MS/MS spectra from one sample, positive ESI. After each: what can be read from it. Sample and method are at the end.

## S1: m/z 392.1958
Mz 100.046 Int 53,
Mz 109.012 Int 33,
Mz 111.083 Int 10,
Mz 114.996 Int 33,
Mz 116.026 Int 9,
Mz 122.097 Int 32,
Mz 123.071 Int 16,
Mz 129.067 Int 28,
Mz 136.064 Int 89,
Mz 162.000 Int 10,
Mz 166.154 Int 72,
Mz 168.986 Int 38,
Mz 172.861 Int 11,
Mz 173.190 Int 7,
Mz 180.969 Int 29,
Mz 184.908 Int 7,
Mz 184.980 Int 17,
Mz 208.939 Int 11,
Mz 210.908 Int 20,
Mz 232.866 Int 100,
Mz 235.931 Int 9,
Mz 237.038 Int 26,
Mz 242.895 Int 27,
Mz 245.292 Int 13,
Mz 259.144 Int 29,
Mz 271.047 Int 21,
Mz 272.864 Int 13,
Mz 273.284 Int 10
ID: Low-mass fragments fit 173.190 C11H25O+, 122.097 C8H12N+. No confident formula. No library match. RT 30.1 min.

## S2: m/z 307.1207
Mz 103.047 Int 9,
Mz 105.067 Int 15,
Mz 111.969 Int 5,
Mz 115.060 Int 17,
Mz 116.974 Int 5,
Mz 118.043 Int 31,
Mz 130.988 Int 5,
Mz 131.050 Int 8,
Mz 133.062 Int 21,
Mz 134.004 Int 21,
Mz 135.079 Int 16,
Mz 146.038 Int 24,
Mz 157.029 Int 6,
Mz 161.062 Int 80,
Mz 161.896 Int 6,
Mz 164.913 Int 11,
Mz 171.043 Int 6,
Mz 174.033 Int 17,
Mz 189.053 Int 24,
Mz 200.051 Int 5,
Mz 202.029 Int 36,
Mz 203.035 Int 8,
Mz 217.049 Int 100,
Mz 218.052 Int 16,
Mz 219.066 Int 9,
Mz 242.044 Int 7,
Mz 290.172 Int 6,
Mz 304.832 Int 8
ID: Losses from the precursor: C6H10O4 to 161.062. Low-mass fragments fit 105.067 C3H9N2O2+. No confident formula. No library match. RT 31.0 min.

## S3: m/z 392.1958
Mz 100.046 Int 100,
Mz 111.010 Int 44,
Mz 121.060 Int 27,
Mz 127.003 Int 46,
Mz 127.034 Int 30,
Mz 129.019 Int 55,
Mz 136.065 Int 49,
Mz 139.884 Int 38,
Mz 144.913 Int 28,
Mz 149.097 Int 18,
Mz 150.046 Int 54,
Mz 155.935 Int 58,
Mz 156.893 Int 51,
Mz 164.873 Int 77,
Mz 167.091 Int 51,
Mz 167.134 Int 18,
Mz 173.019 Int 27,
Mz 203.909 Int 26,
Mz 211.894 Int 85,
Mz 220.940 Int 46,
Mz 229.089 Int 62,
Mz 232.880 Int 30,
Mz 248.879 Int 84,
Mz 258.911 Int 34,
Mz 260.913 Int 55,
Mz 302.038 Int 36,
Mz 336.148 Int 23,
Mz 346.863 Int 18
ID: Low-mass fragments fit 149.097 C10H13O+, 129.019 C5H5O4+, 127.003 C5H3O4+. No confident formula. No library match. RT 30.6 min.

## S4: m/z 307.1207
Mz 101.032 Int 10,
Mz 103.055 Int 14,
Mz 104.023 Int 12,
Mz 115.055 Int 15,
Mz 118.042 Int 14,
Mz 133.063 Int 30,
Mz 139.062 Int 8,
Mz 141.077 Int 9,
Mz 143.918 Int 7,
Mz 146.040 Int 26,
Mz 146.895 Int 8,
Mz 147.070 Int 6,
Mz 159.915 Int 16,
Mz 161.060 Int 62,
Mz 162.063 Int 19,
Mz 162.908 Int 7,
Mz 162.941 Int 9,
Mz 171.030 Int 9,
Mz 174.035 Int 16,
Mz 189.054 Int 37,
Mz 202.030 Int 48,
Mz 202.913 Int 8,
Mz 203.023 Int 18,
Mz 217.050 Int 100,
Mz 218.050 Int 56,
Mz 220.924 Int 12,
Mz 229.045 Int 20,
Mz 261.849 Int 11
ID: Low-mass fragments fit 139.062 C5H7N4O+, 115.055 C9H7+. No confident formula. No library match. RT 30.0 min.

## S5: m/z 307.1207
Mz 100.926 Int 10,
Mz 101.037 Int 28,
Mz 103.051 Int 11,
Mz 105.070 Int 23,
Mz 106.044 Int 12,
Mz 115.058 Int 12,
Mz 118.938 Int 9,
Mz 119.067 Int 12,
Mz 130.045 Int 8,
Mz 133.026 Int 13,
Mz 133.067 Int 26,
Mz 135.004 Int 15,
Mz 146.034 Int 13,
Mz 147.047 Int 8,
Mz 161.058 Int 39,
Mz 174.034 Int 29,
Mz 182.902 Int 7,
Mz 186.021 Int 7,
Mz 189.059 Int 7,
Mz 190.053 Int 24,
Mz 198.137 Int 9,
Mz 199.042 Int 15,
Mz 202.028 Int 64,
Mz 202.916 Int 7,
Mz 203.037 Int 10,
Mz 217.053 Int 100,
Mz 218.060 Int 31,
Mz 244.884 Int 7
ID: Low-mass fragments fit 105.070 C8H9+, 103.051 C3H7N2O2+. No confident formula. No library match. RT 29.3 min.

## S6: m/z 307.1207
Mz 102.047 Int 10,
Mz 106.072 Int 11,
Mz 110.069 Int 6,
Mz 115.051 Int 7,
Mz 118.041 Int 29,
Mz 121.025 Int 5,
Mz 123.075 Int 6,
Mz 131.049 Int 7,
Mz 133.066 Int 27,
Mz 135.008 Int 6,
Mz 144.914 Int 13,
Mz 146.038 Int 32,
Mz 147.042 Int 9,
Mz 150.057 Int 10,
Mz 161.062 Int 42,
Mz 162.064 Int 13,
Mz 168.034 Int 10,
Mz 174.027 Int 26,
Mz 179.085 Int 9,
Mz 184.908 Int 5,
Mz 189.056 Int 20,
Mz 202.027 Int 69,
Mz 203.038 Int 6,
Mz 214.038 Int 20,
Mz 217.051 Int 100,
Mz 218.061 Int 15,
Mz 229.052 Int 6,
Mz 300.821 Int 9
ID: Losses from the precursor: C6H10O4 to 161.062. Low-mass fragments fit 115.051 C4H7N2O2+. No confident formula. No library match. RT 30.8 min.

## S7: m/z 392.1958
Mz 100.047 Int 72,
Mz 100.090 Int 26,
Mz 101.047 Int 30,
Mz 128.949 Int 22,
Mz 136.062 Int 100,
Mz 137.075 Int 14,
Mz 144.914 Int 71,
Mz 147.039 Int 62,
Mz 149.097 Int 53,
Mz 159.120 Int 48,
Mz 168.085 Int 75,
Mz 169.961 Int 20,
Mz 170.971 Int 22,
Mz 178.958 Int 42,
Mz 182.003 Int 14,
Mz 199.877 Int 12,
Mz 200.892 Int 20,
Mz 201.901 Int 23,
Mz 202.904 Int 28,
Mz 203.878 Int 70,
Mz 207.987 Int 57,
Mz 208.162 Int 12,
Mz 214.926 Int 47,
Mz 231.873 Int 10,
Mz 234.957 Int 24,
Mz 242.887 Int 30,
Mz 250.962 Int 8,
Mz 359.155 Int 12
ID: Low-mass fragments fit 149.097 C10H13O+, 136.062 C5H6N5+. No confident formula. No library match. RT 30.9 min.

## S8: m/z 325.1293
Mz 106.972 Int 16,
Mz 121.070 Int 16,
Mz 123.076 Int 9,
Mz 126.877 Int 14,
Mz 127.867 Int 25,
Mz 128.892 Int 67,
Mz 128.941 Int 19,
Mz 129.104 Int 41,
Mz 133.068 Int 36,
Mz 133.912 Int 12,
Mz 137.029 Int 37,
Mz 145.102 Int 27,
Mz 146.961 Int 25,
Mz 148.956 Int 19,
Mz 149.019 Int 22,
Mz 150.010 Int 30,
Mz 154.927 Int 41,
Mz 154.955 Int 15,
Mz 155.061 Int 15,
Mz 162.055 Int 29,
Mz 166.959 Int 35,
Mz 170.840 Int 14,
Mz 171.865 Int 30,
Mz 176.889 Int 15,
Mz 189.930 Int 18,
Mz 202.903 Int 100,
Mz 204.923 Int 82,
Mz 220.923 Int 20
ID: Low-mass fragments fit 155.061 C10H7N2+, 145.102 C11H13+. No confident formula. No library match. RT 30.5 min.

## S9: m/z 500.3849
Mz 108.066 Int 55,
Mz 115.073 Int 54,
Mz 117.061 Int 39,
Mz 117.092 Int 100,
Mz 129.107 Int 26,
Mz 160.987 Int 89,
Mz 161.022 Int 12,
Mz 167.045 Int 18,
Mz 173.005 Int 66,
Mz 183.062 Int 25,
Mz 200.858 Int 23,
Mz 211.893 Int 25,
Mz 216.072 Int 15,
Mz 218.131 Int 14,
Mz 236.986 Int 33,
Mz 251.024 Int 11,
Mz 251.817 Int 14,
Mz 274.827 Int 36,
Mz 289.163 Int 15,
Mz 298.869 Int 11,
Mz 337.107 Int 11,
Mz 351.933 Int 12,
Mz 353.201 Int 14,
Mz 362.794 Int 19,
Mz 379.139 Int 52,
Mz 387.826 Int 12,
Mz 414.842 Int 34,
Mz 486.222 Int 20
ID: Low-mass fragments fit 117.092 C6H13O2+, 108.066 C3H10NO3+. No confident formula. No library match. RT 30.5 min.

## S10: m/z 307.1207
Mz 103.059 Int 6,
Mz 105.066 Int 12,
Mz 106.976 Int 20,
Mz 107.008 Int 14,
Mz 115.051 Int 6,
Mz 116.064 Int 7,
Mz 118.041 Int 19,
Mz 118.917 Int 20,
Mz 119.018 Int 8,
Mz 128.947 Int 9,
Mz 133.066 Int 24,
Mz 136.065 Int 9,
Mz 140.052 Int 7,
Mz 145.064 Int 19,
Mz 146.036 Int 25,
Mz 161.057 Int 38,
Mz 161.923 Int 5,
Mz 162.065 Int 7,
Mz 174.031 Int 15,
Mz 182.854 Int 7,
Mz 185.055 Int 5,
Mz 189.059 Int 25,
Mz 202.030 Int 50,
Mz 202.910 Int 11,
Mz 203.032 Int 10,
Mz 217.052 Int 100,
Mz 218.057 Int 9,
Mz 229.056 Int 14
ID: Low-mass fragments fit 118.041 C6H4N3+, 105.066 C3H9N2O2+. No confident formula. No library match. RT 30.3 min.

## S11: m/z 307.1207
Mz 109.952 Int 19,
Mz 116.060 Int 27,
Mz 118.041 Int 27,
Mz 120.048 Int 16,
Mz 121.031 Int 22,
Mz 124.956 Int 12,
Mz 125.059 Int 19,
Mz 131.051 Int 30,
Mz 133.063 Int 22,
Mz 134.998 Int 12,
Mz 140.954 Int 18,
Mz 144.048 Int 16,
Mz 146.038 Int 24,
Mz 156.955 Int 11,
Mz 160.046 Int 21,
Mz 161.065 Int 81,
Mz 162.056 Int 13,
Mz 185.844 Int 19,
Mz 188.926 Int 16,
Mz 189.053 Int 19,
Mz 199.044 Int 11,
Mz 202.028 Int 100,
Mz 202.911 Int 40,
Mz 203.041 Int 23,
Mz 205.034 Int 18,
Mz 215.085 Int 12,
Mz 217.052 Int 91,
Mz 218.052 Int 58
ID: Low-mass fragments fit 118.041 C6H4N3+. No confident formula. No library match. RT 30.0 min.

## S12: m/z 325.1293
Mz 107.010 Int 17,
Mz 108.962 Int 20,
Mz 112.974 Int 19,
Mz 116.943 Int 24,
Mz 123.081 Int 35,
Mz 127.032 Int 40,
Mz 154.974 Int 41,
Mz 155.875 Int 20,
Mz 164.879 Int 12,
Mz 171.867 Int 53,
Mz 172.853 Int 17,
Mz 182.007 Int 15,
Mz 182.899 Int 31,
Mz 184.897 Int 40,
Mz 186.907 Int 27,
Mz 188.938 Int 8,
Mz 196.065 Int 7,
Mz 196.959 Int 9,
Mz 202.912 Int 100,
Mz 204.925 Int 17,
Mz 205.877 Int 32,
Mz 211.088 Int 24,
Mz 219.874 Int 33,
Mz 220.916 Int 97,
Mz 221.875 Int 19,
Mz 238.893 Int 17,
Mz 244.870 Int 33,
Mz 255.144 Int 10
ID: Low-mass fragments fit 123.081 C8H11O+. No confident formula. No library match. RT 29.7 min.

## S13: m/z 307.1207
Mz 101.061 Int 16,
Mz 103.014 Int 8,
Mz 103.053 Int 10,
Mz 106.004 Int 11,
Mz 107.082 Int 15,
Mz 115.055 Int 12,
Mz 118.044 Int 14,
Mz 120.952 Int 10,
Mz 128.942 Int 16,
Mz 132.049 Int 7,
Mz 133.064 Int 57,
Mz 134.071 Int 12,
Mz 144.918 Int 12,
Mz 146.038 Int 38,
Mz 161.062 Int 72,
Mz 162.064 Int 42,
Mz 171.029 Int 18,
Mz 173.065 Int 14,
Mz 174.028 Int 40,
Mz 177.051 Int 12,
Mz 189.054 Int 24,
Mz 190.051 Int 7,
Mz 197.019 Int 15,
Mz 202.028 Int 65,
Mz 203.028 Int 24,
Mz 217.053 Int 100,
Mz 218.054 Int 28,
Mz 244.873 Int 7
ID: Losses from the precursor: C6H10O4 to 161.062. Low-mass fragments fit 115.055 C9H7+. No confident formula. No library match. RT 29.0 min.

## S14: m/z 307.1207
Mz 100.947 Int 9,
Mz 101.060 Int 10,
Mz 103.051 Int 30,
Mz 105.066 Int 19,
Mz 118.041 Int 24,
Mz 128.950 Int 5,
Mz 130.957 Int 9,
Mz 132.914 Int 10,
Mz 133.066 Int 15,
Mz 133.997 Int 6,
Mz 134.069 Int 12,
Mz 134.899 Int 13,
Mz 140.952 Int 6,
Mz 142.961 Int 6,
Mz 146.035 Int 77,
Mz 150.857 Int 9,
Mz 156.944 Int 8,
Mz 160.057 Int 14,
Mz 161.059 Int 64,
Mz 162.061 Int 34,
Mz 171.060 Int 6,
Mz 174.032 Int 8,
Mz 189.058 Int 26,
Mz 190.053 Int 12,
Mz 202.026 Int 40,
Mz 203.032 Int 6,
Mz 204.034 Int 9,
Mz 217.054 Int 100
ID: Low-mass fragments fit 146.035 C7H4N3O+, 105.066 C3H9N2O2+, 103.051 C3H7N2O2+, 101.060 C5H9O2+. No confident formula. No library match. RT 30.5 min.

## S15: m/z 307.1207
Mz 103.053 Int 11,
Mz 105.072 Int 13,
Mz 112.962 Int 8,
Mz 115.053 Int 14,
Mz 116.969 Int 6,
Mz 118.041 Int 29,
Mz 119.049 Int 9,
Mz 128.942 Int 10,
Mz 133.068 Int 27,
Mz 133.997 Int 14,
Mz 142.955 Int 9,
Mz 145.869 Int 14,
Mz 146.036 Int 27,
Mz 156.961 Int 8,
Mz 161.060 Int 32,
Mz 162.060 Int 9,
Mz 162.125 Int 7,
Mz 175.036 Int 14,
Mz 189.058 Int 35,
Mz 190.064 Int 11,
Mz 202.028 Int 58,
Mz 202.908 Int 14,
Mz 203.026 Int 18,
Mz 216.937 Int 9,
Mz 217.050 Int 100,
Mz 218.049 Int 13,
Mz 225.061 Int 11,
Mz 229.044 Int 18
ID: Low-mass fragments fit 162.125 C6H16N3O2+, 118.041 C6H4N3+. No confident formula. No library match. RT 29.2 min.

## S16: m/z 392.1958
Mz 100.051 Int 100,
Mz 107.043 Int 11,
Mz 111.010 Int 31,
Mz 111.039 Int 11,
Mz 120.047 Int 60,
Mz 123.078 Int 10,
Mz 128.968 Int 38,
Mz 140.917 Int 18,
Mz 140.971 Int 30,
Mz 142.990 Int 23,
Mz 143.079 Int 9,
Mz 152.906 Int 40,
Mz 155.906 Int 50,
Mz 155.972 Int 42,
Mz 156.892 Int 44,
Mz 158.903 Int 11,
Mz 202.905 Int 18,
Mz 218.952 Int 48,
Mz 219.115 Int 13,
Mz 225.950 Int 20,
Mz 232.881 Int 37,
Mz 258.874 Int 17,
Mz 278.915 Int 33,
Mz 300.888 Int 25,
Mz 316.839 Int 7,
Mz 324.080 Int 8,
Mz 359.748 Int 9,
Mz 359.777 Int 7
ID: Low-mass fragments fit 100.051 C3H6N3O+. No confident formula. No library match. RT 29.5 min.

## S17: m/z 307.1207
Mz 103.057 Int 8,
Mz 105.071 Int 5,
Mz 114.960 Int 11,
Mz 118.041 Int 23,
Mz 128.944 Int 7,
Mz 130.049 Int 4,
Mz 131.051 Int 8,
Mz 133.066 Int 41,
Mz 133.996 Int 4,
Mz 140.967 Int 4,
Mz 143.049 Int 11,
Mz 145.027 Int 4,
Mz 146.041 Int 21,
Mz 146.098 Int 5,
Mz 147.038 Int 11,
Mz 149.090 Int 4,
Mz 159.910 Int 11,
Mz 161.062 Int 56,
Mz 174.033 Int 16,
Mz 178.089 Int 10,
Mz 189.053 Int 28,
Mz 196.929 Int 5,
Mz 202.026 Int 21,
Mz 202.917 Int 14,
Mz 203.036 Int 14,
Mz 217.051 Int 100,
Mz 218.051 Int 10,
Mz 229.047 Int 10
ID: Losses from the precursor: C6H10O4 to 161.062. Low-mass fragments fit 118.041 C6H4N3+. No confident formula. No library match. RT 30.2 min.

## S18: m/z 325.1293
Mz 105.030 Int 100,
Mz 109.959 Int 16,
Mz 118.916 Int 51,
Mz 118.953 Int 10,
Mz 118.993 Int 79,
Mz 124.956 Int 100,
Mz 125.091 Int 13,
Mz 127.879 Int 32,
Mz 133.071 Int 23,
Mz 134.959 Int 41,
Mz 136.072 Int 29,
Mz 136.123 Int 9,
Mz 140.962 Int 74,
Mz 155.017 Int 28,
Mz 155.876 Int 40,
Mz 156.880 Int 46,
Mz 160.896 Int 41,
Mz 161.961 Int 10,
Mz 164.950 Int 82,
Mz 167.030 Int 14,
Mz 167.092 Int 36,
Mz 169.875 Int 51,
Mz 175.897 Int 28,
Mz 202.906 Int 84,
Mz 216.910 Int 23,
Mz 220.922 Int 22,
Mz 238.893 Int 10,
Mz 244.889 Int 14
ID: Low-mass fragments fit 167.092 C6H15O5+. No confident formula. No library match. RT 29.1 min.

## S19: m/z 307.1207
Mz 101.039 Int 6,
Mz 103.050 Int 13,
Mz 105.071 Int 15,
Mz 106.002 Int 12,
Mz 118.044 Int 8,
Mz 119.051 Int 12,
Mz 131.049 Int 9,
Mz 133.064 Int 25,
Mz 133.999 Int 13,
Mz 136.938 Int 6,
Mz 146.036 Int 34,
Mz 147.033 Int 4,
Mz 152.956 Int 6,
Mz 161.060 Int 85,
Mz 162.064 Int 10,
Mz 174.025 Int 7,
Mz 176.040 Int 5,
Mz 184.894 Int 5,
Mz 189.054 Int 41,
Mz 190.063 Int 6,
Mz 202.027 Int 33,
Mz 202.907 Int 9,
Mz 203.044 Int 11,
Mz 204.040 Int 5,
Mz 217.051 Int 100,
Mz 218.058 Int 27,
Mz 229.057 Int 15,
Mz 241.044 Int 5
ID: Low-mass fragments fit 105.071 C8H9+, 103.050 C3H7N2O2+, 101.039 C8H5+. Candidate ion formulas, none certain: C17H15N4O2+ 0.33. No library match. RT 28.7 min.

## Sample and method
Listed for the study as a whole: Human, Rat, Mouse, Monkey
MS platform: 6530 QTOF/MS
Material: liver microsomes
Time: 4 h
Title: sildenafil citrate in vitro metabolism data at human, rat, mouse, monkey, dog microsome
MassIVE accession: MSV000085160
